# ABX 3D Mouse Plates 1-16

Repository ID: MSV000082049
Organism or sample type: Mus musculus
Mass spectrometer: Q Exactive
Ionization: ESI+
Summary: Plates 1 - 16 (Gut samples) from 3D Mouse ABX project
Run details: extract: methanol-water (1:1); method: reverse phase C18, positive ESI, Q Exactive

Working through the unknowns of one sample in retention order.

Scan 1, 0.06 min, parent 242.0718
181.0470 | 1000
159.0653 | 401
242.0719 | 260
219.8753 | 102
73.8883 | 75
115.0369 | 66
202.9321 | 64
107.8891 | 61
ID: Likely triacetin, CC(=O)OCC(COC(C)=O)OC(C)=O (C9H14O6, [M+Na]+). Likely class: Glycerolipids. What was isolated is the M+1 isotope of that ion. Confidence 0.86.

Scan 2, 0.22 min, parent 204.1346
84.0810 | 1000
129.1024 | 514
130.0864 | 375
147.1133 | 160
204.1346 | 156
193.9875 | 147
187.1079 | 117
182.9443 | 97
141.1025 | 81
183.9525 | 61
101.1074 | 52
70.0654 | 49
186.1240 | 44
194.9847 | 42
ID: [M+H]+ of C8H17N3O3; probably GK dipeptide, NCCCCC(NC(=O)CN)C(=O)O or a near isomer. Confidence 0.74.
Candidates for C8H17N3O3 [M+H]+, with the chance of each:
  0.74 GK dipeptide, NCCCCC(NC(=O)CN)C(=O)O
  0.26 something else
Peak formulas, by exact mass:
  m/z 70.0654 C4H8N+
  m/z 84.0810 C5H10N+
  m/z 101.1074 C5H13N2+
  m/z 129.1024 C6H13N2O+
  m/z 130.0864 C6H12NO2+
  m/z 141.1025 C7H13N2O+
  m/z 147.1133 C6H15N2O2+
  m/z 186.1240 C8H16N3O2+
  m/z 187.1079 C8H15N2O3+
  m/z 204.1346 C8H18N3O3+ (precursor)

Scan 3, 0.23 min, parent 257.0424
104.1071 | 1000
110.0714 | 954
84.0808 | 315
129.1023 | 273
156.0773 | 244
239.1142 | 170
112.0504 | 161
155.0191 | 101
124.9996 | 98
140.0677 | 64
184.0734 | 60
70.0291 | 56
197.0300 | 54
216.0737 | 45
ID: Low-mass fragments fit 112.0504 C4H6N3O+, 110.0714 C5H8N3+, 70.0291 C3H4NO+.

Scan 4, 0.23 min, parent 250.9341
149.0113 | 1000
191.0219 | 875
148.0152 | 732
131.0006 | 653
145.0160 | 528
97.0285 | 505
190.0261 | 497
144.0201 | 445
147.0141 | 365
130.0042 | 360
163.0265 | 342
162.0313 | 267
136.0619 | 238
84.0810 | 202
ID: Likely inorganic or metal-containing ion. This scan alone may not settle the call. Confidence 0.77.

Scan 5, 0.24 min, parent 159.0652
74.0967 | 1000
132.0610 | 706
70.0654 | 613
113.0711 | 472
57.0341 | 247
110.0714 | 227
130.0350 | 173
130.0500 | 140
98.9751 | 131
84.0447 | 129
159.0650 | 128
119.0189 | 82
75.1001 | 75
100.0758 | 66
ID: Low-mass fragments fit 130.0500 C5H8NO3+, 113.0711 C5H9N2O+, 110.0714 C5H8N3+, 84.0447 C4H6NO+, 57.0341 C3H5O+.

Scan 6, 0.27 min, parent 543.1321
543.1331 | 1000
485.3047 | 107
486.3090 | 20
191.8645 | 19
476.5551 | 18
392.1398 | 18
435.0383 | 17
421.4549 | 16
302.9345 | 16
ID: Ion formula C21H28NaO15+; adduct and structure open. This scan alone may not settle the call.

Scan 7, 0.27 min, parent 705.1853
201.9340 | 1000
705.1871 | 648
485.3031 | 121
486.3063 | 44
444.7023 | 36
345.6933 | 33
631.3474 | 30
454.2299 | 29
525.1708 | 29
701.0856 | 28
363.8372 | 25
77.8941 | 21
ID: Ion formula C27H38NaO20+; adduct and structure open. This scan alone may not settle the call. Some main peaks are unassigned, so the spectrum may be mixed.

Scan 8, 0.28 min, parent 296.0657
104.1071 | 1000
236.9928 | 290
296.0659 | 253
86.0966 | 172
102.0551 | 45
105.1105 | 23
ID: Likely Glycero-3-phosphocholine, C[N+](C)(C)CCOP(=O)([O-])OCC(O)CO (C8H20NO6P, [M+K]+). Likely class: Glycerophospholipids. Confidence 0.87.
Candidates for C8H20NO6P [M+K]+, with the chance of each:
  0.87 Glycero-3-phosphocholine, C[N+](C)(C)CCOP(=O)([O-])OCC(O)CO
  0.13 something else
Peak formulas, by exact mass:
  m/z 86.0966 C5H12N+
  m/z 102.0551 C4H8NO2+
  m/z 104.1071 C5H14NO+ choline
  m/z 236.9928 C5H11KO6P+ (*CCOP(=O)([O-])OCC(O)CO)
  m/z 296.0659 C8H20KNO6P+ (precursor)

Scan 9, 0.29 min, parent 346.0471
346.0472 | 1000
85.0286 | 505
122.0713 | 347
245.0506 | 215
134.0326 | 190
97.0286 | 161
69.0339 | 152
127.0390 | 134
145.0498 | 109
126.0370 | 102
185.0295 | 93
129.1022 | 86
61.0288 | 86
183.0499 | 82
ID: Low-mass fragments fit 145.0498 C6H9O4+, 129.1022 C6H13N2O+, 127.0390 C6H7O3+, 122.0713 C6H8N3+, 97.0286 C5H5O2+, 85.0286 C4H5O2+, 69.0339 C4H5O+, 61.0288 C2H5O2+.

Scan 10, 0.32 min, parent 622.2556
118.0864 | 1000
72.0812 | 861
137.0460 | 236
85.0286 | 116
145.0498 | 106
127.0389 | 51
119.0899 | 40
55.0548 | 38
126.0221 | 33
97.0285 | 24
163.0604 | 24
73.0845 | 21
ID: Low-mass fragments fit 145.0498 C6H9O4+, 137.0460 C5H5N4O+, 127.0389 C6H7O3+, 118.0864 C5H12NO2+, 85.0286 C4H5O2+, 72.0812 C4H10N+.

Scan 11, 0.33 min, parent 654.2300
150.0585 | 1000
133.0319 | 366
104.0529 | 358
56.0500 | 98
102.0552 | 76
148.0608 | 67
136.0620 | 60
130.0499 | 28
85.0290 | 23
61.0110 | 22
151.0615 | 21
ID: Low-mass fragments fit 148.0608 C5H10NO4+, 136.0620 C5H6N5+, 102.0552 C4H8NO2+, 56.0500 C3H6N+.

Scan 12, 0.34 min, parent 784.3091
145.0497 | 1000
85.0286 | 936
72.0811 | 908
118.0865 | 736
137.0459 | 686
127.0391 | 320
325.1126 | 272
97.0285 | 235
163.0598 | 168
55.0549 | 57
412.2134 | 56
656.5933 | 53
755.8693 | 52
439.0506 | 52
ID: Low-mass fragments fit 145.0497 C6H9O4+, 137.0459 C5H5N4O+, 127.0391 C6H7O3+, 118.0865 C5H12NO2+, 97.0285 C5H5O2+, 85.0286 C4H5O2+, 72.0811 C4H10N+, 55.0549 C4H7+.

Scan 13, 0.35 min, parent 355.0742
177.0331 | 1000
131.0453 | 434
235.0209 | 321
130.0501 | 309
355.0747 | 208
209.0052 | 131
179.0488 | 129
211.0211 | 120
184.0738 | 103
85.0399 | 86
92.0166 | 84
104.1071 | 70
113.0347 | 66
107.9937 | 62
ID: [M+H]+ of C10H18N4O6S2; probably Cys-Gly disulfide, NC(CSSCC(N)C(=O)NCC(=O)O)C(=O)NCC(=O)O or a near isomer. Confidence 0.74.
Candidates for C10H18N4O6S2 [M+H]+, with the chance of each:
  0.74 Cys-Gly disulfide, NC(CSSCC(N)C(=O)NCC(=O)O)C(=O)NCC(=O)O
  0.26 something else
Peak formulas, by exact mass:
  m/z 85.0399 C3H5N2O+
  m/z 92.0166 C2H6NOS+
  m/z 104.1071 C5H14NO+
  m/z 113.0347 C4H5N2O2+
  m/z 130.0501 C5H8NO3+
  m/z 131.0453 C4H7N2O3+
  m/z 177.0331 C5H9N2O3S+
  m/z 179.0488 C5H11N2O3S+
  m/z 209.0052 C5H9N2O3S2+
  m/z 211.0211 C5H11N2O3S2+
  m/z 235.0209 C7H11N2O3S2+
  m/z 355.0747 C10H19N4O6S2+ (precursor)

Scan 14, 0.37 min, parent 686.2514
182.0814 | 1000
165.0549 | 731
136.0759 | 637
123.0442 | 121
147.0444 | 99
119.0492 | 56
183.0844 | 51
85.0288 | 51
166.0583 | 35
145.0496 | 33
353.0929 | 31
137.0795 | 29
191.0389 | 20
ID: Low-mass fragments fit 136.0759 C8H10NO+, 123.0442 C7H7O2+, 85.0288 C4H5O2+.

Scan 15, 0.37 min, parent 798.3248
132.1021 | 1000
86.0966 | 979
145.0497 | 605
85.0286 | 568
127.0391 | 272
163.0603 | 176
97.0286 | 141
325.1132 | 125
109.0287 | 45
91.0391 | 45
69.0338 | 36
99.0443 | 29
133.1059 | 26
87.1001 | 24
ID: Best ion formula, uncertain: C30H56NO23+. Confidence 0.72.
Peak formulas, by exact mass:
  m/z 85.0286 C4H5O2+
  m/z 86.0966 C5H12N+
  m/z 91.0391 C3H7O3+
  m/z 97.0286 C5H5O2+
  m/z 109.0287 C6H5O2+
  m/z 127.0391 C6H7O3+
  m/z 132.1021 C6H14NO2+
  m/z 145.0497 C6H9O4+
  m/z 163.0603 C6H11O5+
  m/z 325.1132 C12H21O10+

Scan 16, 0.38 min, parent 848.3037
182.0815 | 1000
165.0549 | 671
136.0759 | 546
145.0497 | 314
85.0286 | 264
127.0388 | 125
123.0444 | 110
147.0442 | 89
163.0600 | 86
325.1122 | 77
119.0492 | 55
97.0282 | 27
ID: Low-mass fragments fit 145.0497 C6H9O4+, 136.0759 C8H10NO+, 127.0388 C6H7O3+, 123.0444 C7H7O2+, 85.0286 C4H5O2+.

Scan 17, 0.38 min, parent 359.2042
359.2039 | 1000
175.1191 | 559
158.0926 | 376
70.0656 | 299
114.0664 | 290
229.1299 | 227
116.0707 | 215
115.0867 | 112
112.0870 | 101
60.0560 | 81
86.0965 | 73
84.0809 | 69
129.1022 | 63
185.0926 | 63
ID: C14H27N6O5+; most likely C14H26N6O5 as [M+H]+. No structure assigned. Confidence 0.74.
Peak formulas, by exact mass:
  m/z 70.0656 C4H8N+
  m/z 84.0809 C5H10N+
  m/z 86.0965 C5H12N+
  m/z 112.0870 C5H10N3+
  m/z 114.0664 C4H8N3O+
  m/z 115.0867 C5H11N2O+
  m/z 116.0707 C5H10NO2+
  m/z 129.1022 C6H13N2O+
  m/z 158.0926 C6H12N3O2+
  m/z 175.1191 C6H15N4O2+
  m/z 185.0926 C8H13N2O3+
  m/z 229.1299 C9H17N4O3+
  m/z 359.2039 C14H27N6O5+ (precursor)

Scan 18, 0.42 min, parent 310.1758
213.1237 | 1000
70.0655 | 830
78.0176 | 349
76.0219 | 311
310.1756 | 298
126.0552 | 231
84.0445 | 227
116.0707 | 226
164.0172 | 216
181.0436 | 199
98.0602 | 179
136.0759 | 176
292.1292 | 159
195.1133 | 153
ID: [M+H]+ of C15H23N3O4; probably Pro-Pro-Pro, O=C(O)C1CCCN1C(=O)C1CCCN1C(=O)C1CCCN1 or a near isomer. Confidence 0.74.
Candidates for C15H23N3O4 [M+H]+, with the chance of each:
  0.74 Pro-Pro-Pro, O=C(O)C1CCCN1C(=O)C1CCCN1C(=O)C1CCCN1
  0.26 something else
Peak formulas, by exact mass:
  m/z 70.0655 C4H8N+
  m/z 84.0445 C4H6NO+
  m/z 98.0602 C5H8NO+
  m/z 116.0707 C5H10NO2+
  m/z 126.0552 C6H8NO2+
  m/z 136.0759 C8H10NO+
  m/z 195.1133 C10H15N2O2+
  m/z 213.1237 C10H17N2O3+
  m/z 310.1756 C15H24N3O4+ (precursor)

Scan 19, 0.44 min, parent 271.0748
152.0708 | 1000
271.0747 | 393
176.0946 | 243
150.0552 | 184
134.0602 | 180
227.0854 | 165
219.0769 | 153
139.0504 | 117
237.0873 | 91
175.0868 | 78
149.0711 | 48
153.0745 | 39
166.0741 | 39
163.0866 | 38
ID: Best ion formula, uncertain: C11H15N2O4S+. Confidence 0.62.
Candidates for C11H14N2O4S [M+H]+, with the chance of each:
  0.50 Cc1ncc(CO)c(C2NC(C(=O)O)CS2)c1O
  0.50 something else
Peak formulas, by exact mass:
  m/z 134.0602 C8H8NO+
  m/z 139.0504 C6H7N2O2+
  m/z 149.0711 C8H9N2O+
  m/z 150.0552 C8H8NO2+
  m/z 152.0708 C8H10NO2+
  m/z 175.0868 C10H11N2O+
  m/z 176.0946 C10H12N2O+•
  m/z 219.0769 C11H11N2O3+
  m/z 227.0854 C10H15N2O2S+
  m/z 237.0873 C11H13N2O4+
  m/z 271.0747 C11H15N2O4S+ (precursor)

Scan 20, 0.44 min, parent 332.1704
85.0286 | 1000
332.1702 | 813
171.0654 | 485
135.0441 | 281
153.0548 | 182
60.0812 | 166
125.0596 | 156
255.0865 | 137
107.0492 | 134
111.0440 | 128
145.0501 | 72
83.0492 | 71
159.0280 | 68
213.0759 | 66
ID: A weak lead: CAR 8:2;O3, C15H25NO7, [M+H]+. Confidence 0.51.
Peak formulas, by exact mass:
  m/z 60.0812 C3H10N+
  m/z 83.0492 C5H7O+
  m/z 85.0286 C4H5O2+
  m/z 107.0492 C7H7O+
  m/z 111.0440 C6H7O2+
  m/z 125.0596 C7H9O2+
  m/z 135.0441 C8H7O2+
  m/z 145.0501 C6H9O4+
  m/z 153.0548 C8H9O3+
  m/z 159.0280 C6H7O5+
  m/z 171.0654 C8H11O4+
  m/z 213.0759 C10H13O5+
  m/z 255.0865 C12H15O6+
  m/z 332.1702 C15H26NO7+ (precursor)

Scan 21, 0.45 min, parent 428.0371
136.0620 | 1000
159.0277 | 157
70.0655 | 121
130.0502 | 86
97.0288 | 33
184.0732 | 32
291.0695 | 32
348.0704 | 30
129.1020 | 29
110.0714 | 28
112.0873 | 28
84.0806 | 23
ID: Low-mass fragments fit 136.0620 C5H6N5+, 130.0502 C5H8NO3+, 70.0655 C4H8N+. Tentative formulas, best first: C10H16N5O10P2+, score 0.30.

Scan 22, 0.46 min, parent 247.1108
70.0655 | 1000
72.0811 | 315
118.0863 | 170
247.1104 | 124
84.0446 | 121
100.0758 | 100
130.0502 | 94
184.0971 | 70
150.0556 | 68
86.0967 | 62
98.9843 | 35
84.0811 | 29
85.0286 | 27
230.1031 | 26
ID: [M+H]+ of C10H18N2O3S; probably Prolyl-Methionine, CSCCC(NC(=O)C1CCCN1)C(=O)O or a near isomer. Confidence 0.72.
Candidates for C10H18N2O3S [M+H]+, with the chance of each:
  0.72 Prolyl-Methionine, CSCCC(NC(=O)C1CCCN1)C(=O)O
  0.28 something else
Peak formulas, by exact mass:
  m/z 70.0655 C4H8N+
  m/z 72.0811 C4H10N+
  m/z 84.0446 C4H6NO+
  m/z 86.0967 C5H12N+
  m/z 100.0758 C5H10NO+
  m/z 118.0863 C5H12NO2+
  m/z 130.0502 C5H8NO3+
  m/z 150.0556 C8H8NO2+
  m/z 184.0971 C9H14NO3+
  m/z 247.1104 C10H19N2O3S+ (precursor)

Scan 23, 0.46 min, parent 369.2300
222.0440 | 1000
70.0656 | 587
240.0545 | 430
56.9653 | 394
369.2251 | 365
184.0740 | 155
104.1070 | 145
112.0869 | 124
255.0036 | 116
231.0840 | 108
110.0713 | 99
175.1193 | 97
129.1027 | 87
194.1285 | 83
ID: Best ion formula, uncertain: C24H30N2Na+. This ion alone may not settle the call. Some main peaks are unassigned, so the spectrum may be mixed.

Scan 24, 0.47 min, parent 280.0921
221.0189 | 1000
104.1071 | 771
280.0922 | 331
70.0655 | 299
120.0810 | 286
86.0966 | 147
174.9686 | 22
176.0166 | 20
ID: Likely Glycero-3-phosphocholine, C[N+](C)(C)CCOP(=O)([O-])OCC(O)CO (C8H20NO6P, [M+Na]+). Likely class: Glycerophospholipids. Confidence 0.86.
Candidates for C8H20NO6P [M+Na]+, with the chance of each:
  0.86 Glycero-3-phosphocholine, C[N+](C)(C)CCOP(=O)([O-])OCC(O)CO
  0.04 beta-glycerylphosphocholine, C[N+](C)(C)CCOP(=O)([O-])OC(CO)CO
  0.10 something else
Peak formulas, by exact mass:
  m/z 70.0655 C4H8N+
  m/z 86.0966 C5H12N+
  m/z 104.1071 C5H14NO+ choline
  m/z 120.0810 C8H10N+
  m/z 221.0189 C5H11NaO6P+ (*CCOP(=O)([O-])OCC(O)CO)
  m/z 280.0922 C8H20NNaO6P+ (precursor)

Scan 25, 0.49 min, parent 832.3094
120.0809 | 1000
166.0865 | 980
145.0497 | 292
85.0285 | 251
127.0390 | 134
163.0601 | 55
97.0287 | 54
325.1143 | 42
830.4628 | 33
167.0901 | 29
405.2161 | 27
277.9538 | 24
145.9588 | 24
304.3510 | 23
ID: Best ion formula, uncertain: C33H54NO23+. Confidence 0.59.
Peak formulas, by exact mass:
  m/z 85.0285 C4H5O2+
  m/z 97.0287 C5H5O2+
  m/z 120.0809 C8H10N+
  m/z 127.0390 C6H7O3+
  m/z 145.0497 C6H9O4+
  m/z 163.0601 C6H11O5+
  m/z 166.0865 C9H12NO2+
  m/z 325.1143 C12H21O10+

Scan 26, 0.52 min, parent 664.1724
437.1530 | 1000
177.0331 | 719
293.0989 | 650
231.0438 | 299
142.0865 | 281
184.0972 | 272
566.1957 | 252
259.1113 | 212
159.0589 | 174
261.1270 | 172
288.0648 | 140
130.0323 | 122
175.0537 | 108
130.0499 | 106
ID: Mass differences fit H3PO4 to 566.1957. Low-mass fragments fit 142.0865 C7H12NO2+, 130.0499 C5H8NO3+.

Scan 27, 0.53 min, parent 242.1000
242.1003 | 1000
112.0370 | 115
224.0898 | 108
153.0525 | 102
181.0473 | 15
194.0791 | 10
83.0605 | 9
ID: Likely pantothenic acid, CC(C)(CO)C(O)C(=O)NCCC(=O)O (C9H17NO5, [M+Na]+). Confidence 0.85.
Candidates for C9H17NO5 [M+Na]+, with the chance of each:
  0.85 pantothenic acid, CC(C)(CO)C(O)C(=O)NCCC(=O)O
  0.15 something else
Peak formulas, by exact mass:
  m/z 112.0370 C3H7NNaO2+
  m/z 153.0525 C6H10NaO3+
  m/z 181.0473 C7H10NaO4+
  m/z 194.0791 C8H13NNaO3+
  m/z 224.0898 C9H15NNaO4+
  m/z 242.1003 C9H17NNaO5+ (precursor)

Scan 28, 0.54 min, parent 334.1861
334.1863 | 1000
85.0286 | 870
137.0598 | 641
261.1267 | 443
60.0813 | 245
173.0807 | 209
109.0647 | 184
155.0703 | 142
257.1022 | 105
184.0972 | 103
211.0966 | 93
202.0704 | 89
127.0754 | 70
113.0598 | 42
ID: Likely the lipid CAR 8:1;O3 (C15H27NO7, [M+H]+). Confidence 0.85.
Peak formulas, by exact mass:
  m/z 60.0813 C3H10N+
  m/z 85.0286 C4H5O2+
  m/z 109.0647 C7H9O+
  m/z 113.0598 C6H9O2+
  m/z 127.0754 C7H11O2+
  m/z 137.0598 C8H9O2+
  m/z 155.0703 C8H11O3+
  m/z 173.0807 C8H13O4+
  m/z 184.0972 C9H14NO3+
  m/z 202.0704 C8H12NO5+
  m/z 257.1022 C12H17O6+
  m/z 334.1863 C15H28NO7+ (precursor)

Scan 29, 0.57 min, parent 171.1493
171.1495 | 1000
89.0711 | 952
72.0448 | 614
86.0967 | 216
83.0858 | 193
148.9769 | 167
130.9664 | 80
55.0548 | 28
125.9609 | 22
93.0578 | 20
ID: C9H19N2O+; most likely C9H18N2O as [M+H]+. No structure assigned. Confidence 0.88.
Candidates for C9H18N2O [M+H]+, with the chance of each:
  0.27 3-Cyclohexyl-1,1-dimethylurea, CN(C)C(=O)NC1CCCCC1
  0.73 something else
Peak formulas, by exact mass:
  m/z 72.0448 C3H6NO+
  m/z 83.0858 C6H11+
  m/z 86.0967 C5H12N+
  m/z 89.0711 C3H9N2O+
  m/z 171.1495 C9H19N2O+ (precursor)
